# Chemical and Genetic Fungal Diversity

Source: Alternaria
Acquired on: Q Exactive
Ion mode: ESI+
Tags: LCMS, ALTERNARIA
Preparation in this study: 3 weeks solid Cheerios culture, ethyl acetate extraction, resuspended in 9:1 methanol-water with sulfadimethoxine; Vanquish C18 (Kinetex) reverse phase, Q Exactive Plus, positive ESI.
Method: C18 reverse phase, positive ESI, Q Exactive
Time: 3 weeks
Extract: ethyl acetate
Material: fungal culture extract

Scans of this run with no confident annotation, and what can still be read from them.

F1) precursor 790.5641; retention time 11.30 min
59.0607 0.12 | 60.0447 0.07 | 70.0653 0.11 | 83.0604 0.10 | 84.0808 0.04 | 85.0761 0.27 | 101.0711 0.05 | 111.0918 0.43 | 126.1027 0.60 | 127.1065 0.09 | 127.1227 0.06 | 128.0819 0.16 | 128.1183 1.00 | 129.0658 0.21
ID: Small ions: 129.0658 C5H9N2O2+, 128.1183 C6H14N3+, 128.0819 C5H10N3O+, 126.1027 C6H12N3+, 111.0918 C6H11N2+, 85.0761 C4H9N2+, 70.0653 C4H8N+, 59.0607 C2H7N2+. Formula: undetermined. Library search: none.

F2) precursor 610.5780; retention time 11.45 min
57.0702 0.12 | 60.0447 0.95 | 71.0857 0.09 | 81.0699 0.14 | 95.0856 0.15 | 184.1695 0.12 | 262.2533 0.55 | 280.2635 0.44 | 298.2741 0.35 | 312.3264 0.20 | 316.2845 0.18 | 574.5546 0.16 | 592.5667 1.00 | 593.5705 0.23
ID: Losses from the precursor: H2O to 592.5667. A weak lead: Cer 38:1;O3, C38H75NO4, [M+H]+. Estimated probability 0.51.

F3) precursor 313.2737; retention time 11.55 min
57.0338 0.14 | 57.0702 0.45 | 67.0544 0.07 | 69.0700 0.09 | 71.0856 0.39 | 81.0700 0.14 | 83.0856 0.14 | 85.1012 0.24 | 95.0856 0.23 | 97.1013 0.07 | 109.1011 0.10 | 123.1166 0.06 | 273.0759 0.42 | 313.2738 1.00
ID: Likely the lipid MG 16:0 (C19H38O4, [M+H-H2O]+). Estimated probability 0.81.

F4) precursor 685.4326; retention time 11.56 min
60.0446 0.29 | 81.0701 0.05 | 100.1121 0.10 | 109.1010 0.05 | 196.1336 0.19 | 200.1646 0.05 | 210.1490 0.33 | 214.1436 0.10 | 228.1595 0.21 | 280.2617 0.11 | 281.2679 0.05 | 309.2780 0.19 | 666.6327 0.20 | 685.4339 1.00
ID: Best ion formula, uncertain: C42H63NaO4P+. This ion alone may not settle the call.

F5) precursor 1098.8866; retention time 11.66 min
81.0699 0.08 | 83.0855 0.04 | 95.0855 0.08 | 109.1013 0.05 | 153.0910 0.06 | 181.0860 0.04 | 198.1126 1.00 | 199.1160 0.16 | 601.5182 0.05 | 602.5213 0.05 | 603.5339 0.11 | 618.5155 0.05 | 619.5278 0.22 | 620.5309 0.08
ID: Small ions: 95.0855 C7H11+, 81.0699 C6H9+. Formula: undetermined. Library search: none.

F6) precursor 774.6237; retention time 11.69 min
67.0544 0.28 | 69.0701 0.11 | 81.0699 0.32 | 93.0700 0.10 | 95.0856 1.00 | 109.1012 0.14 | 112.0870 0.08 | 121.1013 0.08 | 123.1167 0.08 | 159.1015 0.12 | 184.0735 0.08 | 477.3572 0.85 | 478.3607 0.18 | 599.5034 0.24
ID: Likely formula C47H80O7 ([M+NH4]+, ion C47H84NO7+). Estimated probability 0.76.

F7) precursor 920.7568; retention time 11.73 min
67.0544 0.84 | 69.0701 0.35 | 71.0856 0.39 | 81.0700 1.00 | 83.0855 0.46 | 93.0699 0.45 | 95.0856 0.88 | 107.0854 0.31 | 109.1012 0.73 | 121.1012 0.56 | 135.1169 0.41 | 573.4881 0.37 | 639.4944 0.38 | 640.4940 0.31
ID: Small ions: 135.1169 C10H15+, 121.1012 C9H13+, 109.1012 C8H13+, 95.0856 C7H11+, 93.0699 C7H9+, 83.0855 C6H11+, 81.0700 C6H9+, 67.0544 C5H7+. Formula: undetermined. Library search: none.

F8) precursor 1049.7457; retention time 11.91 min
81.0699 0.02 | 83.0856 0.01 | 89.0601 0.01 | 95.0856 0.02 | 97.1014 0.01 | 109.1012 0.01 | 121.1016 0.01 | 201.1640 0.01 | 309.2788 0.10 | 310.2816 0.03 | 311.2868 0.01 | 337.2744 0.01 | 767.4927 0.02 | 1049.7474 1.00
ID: Small ions: 121.1016 C9H13+, 109.1012 C8H13+, 97.1014 C7H13+, 95.0856 C7H11+, 89.0601 C4H9O2+, 83.0856 C6H11+, 81.0699 C6H9+. Formula: undetermined. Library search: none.

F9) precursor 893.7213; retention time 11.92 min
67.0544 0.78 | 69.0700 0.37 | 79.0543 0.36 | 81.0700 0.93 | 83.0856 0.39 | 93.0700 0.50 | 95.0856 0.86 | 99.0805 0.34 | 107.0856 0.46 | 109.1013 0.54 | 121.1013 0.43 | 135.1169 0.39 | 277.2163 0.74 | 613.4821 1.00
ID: Best ion formula, uncertain: C55H98NaO7+.

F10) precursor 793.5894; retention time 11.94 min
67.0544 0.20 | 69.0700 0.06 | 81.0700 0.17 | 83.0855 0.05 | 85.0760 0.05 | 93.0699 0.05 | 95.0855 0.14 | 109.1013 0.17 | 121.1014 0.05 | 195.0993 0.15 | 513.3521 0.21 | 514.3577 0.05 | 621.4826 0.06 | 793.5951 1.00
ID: Small ions: 121.1014 C9H13+, 109.1013 C8H13+, 95.0855 C7H11+, 93.0699 C7H9+, 85.0760 C4H9N2+, 81.0700 C6H9+, 69.0700 C5H9+, 67.0544 C5H7+. Formula: undetermined. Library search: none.

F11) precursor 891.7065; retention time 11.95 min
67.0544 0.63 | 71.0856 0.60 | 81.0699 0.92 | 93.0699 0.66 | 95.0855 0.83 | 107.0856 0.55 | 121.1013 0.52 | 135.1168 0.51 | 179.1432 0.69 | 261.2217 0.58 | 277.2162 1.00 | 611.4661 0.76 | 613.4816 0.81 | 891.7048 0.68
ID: Best ion formula, uncertain: C55H96NaO7+. This ion alone may not settle the call. Estimated probability 0.75.

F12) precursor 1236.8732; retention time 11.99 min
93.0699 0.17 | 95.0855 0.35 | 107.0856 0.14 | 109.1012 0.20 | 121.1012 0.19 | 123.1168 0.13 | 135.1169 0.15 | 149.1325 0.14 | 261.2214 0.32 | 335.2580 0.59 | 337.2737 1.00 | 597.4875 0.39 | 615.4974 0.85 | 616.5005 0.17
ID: Small ions: 149.1325 C11H17+, 135.1169 C10H15+, 123.1168 C9H15+, 121.1012 C9H13+, 109.1012 C8H13+, 107.0856 C8H11+, 95.0855 C7H11+, 93.0699 C7H9+. Formula: undetermined. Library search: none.

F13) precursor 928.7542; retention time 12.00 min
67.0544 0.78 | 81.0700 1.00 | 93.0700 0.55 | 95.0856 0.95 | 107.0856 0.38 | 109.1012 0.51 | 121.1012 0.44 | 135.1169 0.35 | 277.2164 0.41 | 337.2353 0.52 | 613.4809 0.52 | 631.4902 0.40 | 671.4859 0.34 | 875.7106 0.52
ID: Best ion formula, uncertain: C55H103NNaO8+. This ion alone may not settle the call. Estimated probability 0.81.

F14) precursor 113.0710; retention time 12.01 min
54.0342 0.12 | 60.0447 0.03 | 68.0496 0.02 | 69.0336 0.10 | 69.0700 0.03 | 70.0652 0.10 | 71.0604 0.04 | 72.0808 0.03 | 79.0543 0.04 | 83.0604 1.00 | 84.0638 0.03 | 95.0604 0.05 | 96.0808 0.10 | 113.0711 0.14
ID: Losses from the precursor: CH2O to 83.0604, HNCO to 70.0652. Likely formula C5H8N2O ([M+H]+, ion C5H9N2O+). Estimated probability 0.75.

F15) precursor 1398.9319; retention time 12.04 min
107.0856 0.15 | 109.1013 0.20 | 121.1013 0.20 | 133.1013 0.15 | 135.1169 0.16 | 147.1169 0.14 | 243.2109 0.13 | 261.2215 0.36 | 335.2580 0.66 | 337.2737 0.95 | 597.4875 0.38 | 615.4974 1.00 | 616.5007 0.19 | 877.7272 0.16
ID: Small ions: 147.1169 C11H15+, 135.1169 C10H15+, 133.1013 C10H13+, 121.1013 C9H13+, 109.1013 C8H13+, 107.0856 C8H11+. Formula: undetermined. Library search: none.

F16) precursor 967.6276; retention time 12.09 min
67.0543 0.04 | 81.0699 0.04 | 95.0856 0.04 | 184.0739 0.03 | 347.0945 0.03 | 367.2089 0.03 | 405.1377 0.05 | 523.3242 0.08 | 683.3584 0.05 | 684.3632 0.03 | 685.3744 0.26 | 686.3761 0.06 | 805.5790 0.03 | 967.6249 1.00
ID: Small ions: 95.0856 C7H11+, 81.0699 C6H9+, 67.0543 C5H7+. Formula: undetermined. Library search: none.

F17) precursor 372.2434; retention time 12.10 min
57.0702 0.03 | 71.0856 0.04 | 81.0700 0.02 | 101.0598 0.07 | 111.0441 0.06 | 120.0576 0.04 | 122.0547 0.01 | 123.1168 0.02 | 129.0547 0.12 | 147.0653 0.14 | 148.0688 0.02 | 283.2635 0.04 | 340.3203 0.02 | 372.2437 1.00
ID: Small ions: 147.0653 C6H11O4+, 129.0547 C6H9O3+, 123.1168 C9H15+, 111.0441 C6H7O2+, 101.0598 C5H9O2+, 81.0700 C6H9+, 71.0856 C5H11+, 57.0702 C4H9+. Formula: undetermined. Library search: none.

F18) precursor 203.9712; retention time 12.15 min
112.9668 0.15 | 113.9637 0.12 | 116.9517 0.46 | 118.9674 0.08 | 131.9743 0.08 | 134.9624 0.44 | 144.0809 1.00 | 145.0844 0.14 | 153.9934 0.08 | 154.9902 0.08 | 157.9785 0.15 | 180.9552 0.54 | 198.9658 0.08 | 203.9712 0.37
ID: Likely inorganic or metal-containing ion. Estimated probability 0.80.

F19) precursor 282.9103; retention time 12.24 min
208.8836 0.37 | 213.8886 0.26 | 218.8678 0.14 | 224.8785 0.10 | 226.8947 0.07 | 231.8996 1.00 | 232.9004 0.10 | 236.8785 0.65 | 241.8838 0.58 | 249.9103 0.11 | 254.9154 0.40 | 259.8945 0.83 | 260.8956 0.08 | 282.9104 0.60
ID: Likely inorganic or metal-containing ion. Estimated probability 0.80.

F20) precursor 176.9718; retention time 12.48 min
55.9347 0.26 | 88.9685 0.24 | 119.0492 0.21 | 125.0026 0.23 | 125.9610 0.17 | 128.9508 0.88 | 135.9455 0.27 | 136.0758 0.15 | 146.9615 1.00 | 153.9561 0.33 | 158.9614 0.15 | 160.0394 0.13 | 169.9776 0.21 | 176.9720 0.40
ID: Likely inorganic or metal-containing ion. Estimated probability 0.80.

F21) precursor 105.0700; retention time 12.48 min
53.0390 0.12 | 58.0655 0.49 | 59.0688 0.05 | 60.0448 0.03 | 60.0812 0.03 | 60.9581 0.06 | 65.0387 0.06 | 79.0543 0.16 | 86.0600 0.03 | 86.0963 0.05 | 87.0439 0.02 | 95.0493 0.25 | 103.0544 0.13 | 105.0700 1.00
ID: Small ions: 103.0544 C8H7+, 79.0543 C6H7+, 65.0387 C5H5+, 53.0390 C4H5+. Formula: undetermined. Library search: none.
